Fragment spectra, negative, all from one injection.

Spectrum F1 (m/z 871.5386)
DOMINANT (>50%):
241.0121 [C6H10O8P-] / 291.2328 [C19H31O2-] / 619.4794 [C34H67O9-] / 871.5352 [C46H80O13P- (precursor)]
MAJOR (15-50%):
68.0671 / 405.2570 [C24H38O3P-]
Annotation: C46H80O13P-; most likely C46H81O13P as [M-H]-. No structure assigned. Confidence 0.80.

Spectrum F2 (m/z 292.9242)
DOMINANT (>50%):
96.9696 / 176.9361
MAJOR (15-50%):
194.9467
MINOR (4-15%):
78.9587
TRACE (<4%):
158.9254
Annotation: Reads as inorganic or metal-containing ion. Confidence 0.80.

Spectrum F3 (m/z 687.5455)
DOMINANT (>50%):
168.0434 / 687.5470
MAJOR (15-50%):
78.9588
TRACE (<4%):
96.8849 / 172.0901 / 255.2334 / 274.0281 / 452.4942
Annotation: Tentative formulas, best first: C38H76N2O6P-, score 0.21.

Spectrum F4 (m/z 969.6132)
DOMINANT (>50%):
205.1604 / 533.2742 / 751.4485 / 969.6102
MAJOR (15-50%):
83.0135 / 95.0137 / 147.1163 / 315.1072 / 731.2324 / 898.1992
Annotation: Unknown.

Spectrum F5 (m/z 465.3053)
DOMINANT (>50%):
465.3049 [C27H45O4S- (precursor)]
MAJOR (15-50%):
96.9601 [HO4S-]
MINOR (4-15%):
71.5358 / 79.2037 / 87.8155 / 94.8363 / 121.1936 / 138.4110 / 199.6180 / 224.3300
Annotation: C27H45O4S-; most likely C27H46O4S as [M-H]-. No structure assigned. This scan alone may not settle the call. Confidence 0.83.
Candidates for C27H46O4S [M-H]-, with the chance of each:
  cholesterol sulfate, CC(C)CCCC(C)C1CCC2C3CC=C4CC(OS(=O)(=O)O)CCC4(C)C3CCC12C: 0.31
  CC(CCC(C)(C)C)C1CCC2C3CC=C4CC(OS(=O)(=O)O)CCC4(C)C3CCC12C: 0.07
  CC(C)CCCC(C)C1CC2C3CC=C4CC(OS(=O)(=O)O)CCC4(C)C3CCC2(C)C1: 0.06
  CC(C)CCCC(C)C1CCC2C3CC=C4CCCC(OS(=O)(=O)O)C4(C)C3CCC12C: 0.04
  CCCCCCCCC1CCC2C3CC=C4CC(OS(=O)(=O)O)CCC4(C)C3CCC12C: 0.03
  none of these: 0.49

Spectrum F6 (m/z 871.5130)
DOMINANT (>50%):
281.2488 [C18H33O2-]
MAJOR (15-50%):
96.9601 / 773.5365 [C43H78ClO9-]
TRACE (<4%):
152.9960 / 282.2532 / 774.5444
Annotation: Likely the lipid PI 34:1 (C43H81O13P, [M+Cl]-). This ion alone may not settle the call. Confidence 0.88.

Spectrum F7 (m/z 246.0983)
DOMINANT (>50%):
102.0560 [C4H8NO2-] / 128.0353 [C5H6NO3-] / 246.0982 [C10H16NO6- (precursor)]
MAJOR (15-50%):
117.0558 [C5H9O3-] / 144.0666 [C6H10NO3-] / 146.0458 [C5H8NO4-] / 170.0459 [C7H8NO4-] / 188.0565 [C7H10NO5-] / 228.0876 [C10H14NO5-]
MINOR (4-15%):
59.0132 [C2H3O2-]
Annotation: C10H16NO6-; most likely C10H17NO6 as [M-H]-. No structure assigned. Confidence 0.85.
Candidates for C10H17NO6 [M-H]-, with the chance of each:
  2-[(3-hydroxy-3-methylbutanoyl)amino]pentanedioic acid, CC(C)(O)CC(=O)NC(CCC(=O)O)C(=O)O: 0.27
  3-hydroxypentanoyl glutamic acid, CCC(O)CC(=O)NC(CCC(=O)O)C(=O)O (in silico): 0.07
  none of these: 0.66

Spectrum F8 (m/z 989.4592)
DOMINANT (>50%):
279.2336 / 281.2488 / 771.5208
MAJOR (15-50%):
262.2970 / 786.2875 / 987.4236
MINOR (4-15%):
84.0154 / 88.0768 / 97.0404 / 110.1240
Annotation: Unassigned.

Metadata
Source: Homo sapiens
Instrument: Thermo Q Exactive Orbitrap
Study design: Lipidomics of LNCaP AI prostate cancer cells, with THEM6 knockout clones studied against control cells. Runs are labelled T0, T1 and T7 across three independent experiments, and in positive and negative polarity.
Run details: extract: butanol-methanol (1:1); strain: LNCaP AI; method: negative polarity, reversed-phase C18; material: LNCaP AI cells; chromatography: Reversed phase; Acquity CSH C18 (100 x 2.1mm, 1.7um)
Title: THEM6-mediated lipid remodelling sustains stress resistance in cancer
